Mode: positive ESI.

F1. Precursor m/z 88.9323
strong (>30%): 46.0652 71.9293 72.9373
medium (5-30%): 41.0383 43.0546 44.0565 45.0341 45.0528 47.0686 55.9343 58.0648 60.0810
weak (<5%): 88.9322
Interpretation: Likely iron adduct ion: FeHO2+. Confidence 0.97.

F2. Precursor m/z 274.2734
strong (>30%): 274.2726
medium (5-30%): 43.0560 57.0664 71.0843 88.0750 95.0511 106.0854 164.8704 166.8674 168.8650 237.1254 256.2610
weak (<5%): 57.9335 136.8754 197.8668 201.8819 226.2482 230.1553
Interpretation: Ion formula C16H36NO2+; adduct and structure open.

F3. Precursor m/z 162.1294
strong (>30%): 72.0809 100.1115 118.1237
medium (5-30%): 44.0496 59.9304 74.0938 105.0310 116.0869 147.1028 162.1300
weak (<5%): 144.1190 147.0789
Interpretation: Low-mass fragments fit 100.1115 C6H14N+, 72.0809 C4H10N+, 44.0496 C2H6N+.

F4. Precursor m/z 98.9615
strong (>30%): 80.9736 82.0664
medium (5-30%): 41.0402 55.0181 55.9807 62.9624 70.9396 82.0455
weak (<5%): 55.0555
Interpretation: Reads as inorganic or metal-containing ion. Confidence 0.80.

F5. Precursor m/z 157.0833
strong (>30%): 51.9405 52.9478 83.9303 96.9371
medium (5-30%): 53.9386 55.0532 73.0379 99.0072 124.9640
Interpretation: Reads as inorganic or metal-containing ion. Confidence 0.80.

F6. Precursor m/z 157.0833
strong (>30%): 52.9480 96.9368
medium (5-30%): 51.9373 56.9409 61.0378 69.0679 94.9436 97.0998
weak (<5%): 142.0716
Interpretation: Reads as inorganic or metal-containing ion. Confidence 0.80.

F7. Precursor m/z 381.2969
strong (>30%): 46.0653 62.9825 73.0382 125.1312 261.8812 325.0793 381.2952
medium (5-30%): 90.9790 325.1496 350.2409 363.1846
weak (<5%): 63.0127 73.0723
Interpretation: Low-mass fragments fit 125.1312 C9H17+, 46.0653 C2H8N+.

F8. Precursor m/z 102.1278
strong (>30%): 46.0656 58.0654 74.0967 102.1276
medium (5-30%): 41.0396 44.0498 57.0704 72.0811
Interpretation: [M+H]+ of C6H15N, probably Triethylamine, CCN(CC)CC. Likely class: Organonitrogen compounds. Confidence 0.80.
Structure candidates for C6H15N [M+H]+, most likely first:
- Triethylamine, CCN(CC)CC: 80%
- none of these: 20%
Assigned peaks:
- 44.0498 C2H6N+ (C4H10 lost)
- 46.0656 C2H8N+ (C4H8 lost)
- 57.0704 C4H9+ (C2H7N lost)
- 58.0654 C3H8N+ (C3H8 lost)
- 72.0811 C4H10N+ (C2H6 lost)
- 74.0967 C4H12N+ (C2H4 lost)
- 102.1276 precursor

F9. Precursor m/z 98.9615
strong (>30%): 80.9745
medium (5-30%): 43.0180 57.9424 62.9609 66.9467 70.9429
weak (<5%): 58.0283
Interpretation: Reads as inorganic or metal-containing ion. Confidence 0.80.

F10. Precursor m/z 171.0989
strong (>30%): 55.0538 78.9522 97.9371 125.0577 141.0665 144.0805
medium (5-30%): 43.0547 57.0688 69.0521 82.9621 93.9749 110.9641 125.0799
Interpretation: Losses from the precursor: C2H6O to 125.0577. Low-mass fragments fit 57.0688 C4H9+, 43.0547 C3H7+.

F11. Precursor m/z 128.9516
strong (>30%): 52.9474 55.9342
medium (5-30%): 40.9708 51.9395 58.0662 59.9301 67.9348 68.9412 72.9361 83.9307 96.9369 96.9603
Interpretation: Reads as inorganic or metal-containing ion. Confidence 0.80.

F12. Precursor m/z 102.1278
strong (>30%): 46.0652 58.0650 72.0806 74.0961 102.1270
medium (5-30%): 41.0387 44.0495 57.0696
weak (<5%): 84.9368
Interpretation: [M+H]+ of C6H15N, probably Triethylamine, CCN(CC)CC. Likely class: Organonitrogen compounds. Confidence 0.80.
Structure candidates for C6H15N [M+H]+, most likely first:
- Triethylamine, CCN(CC)CC: 80%
- none of these: 20%
Assigned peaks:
- 41.0387 C3H5+ (C3H11N lost)
- 44.0495 C2H6N+ (C4H10 lost)
- 46.0652 C2H8N+ (C4H8 lost)
- 57.0696 C4H9+ (C2H7N lost)
- 58.0650 C3H8N+ (C3H8 lost)
- 72.0806 C4H10N+ (C2H6 lost)
- 74.0961 C4H12N+ (C2H4 lost)
- 102.1270 precursor

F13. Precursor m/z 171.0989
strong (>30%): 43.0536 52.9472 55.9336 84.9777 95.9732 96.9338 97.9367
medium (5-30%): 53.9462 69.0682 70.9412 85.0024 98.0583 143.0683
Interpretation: Losses from the precursor: C2H4 to 143.0683. Low-mass fragments fit 43.0536 C3H7+.

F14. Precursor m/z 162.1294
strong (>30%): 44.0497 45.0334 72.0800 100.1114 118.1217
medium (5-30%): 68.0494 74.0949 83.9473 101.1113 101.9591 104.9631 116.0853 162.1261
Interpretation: Low-mass fragments fit 100.1114 C6H14N+, 72.0800 C4H10N+, 68.0494 C4H6N+, 44.0497 C2H6N+.

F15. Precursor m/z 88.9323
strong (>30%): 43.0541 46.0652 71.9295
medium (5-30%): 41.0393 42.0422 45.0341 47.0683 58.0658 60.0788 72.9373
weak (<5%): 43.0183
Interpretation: Likely iron adduct ion: FeHO2+. Confidence 0.97.

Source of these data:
Species: Homo sapiens
MS platform: 6545 Q-TOF LC/MS
Data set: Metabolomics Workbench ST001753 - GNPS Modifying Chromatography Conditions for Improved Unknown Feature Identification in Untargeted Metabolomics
